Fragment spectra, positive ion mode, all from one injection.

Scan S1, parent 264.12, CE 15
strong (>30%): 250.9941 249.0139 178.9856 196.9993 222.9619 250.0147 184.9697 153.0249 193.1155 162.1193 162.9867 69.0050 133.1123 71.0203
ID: No confident match or formula. Observed at 818 s.

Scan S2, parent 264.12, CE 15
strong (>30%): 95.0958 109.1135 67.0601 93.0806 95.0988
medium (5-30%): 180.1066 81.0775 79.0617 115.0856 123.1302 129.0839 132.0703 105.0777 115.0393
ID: Not annotated. Observed at 718 s.

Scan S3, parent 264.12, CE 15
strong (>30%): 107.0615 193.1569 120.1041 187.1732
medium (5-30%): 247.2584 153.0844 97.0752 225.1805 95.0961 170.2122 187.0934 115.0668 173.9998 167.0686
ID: Not annotated. Observed at 783 s.

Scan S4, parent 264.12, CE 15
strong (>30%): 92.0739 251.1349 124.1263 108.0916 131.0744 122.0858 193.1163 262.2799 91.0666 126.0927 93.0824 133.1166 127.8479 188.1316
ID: Likely inorganic or metal-containing ion. This scan alone may not settle the call. Observed at 860 s.

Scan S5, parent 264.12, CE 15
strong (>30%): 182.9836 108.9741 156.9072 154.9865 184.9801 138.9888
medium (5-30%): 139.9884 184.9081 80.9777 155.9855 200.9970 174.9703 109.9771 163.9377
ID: Likely inorganic or metal-containing ion. This scan alone may not settle the call. Observed at 881 s.

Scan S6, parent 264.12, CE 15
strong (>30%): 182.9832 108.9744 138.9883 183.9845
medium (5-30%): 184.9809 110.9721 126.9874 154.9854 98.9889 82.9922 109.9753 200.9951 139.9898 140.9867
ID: Likely inorganic or metal-containing ion. This scan alone may not settle the call. Observed at 873 s.

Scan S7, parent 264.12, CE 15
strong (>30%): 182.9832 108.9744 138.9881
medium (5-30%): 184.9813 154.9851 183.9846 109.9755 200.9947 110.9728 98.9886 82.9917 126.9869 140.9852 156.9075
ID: Likely inorganic or metal-containing ion. This scan alone may not settle the call. Observed at 877 s.

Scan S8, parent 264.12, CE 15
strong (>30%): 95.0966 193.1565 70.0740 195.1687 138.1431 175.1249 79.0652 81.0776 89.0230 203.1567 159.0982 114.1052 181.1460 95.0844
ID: Likely inorganic or metal-containing ion. This scan alone may not settle the call. Observed at 865 s.

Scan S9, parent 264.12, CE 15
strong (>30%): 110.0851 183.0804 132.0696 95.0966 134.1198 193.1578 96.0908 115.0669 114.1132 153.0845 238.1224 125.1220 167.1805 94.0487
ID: No annotation. Observed at 808 s.

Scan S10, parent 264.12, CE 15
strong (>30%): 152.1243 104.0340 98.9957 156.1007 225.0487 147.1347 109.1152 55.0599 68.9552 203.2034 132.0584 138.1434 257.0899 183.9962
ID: Likely inorganic or metal-containing ion. This scan alone may not settle the call. Observed at 867 s.

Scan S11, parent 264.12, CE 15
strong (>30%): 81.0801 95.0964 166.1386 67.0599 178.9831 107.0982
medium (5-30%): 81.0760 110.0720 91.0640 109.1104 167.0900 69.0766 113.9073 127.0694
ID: Unassigned. Observed at 728 s.

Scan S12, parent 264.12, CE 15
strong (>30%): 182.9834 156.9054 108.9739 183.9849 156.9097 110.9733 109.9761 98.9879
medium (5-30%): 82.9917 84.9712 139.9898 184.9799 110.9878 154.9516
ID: Likely inorganic or metal-containing ion. This scan alone may not settle the call. Observed at 884 s.

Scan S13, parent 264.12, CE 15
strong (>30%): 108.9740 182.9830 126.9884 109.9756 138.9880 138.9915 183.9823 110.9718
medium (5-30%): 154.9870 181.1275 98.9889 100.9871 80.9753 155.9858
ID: Likely inorganic or metal-containing ion. This scan alone may not settle the call. Observed at 871 s.

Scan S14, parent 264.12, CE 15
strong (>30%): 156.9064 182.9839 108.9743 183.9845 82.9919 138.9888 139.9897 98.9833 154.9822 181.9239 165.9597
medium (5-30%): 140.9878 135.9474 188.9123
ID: Likely inorganic or metal-containing ion. This scan alone may not settle the call. Observed at 886 s.

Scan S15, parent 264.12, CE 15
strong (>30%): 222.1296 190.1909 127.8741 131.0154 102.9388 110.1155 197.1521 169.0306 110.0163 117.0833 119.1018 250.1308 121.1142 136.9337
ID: Unknown. Observed at 682 s.

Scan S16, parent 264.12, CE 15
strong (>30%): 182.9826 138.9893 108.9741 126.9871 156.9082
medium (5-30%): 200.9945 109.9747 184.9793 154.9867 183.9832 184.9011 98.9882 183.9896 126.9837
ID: Likely inorganic or metal-containing ion. This scan alone may not settle the call. Observed at 879 s.

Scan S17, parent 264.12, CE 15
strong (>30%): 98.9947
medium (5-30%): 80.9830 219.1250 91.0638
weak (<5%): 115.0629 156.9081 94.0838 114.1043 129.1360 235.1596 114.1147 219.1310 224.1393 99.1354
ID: Unknown. Observed at 692 s.

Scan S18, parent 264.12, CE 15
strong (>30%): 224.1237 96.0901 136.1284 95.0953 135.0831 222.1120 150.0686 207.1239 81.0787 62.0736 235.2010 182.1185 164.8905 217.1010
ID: Likely inorganic or metal-containing ion. This scan alone may not settle the call. Observed at 863 s.

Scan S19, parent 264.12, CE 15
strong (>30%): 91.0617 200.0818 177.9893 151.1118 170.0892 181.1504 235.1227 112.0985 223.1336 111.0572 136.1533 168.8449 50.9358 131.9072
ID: Likely inorganic or metal-containing ion. This scan alone may not settle the call. Observed at 869 s.

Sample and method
MS platform: Waters SYNAPT G2-S
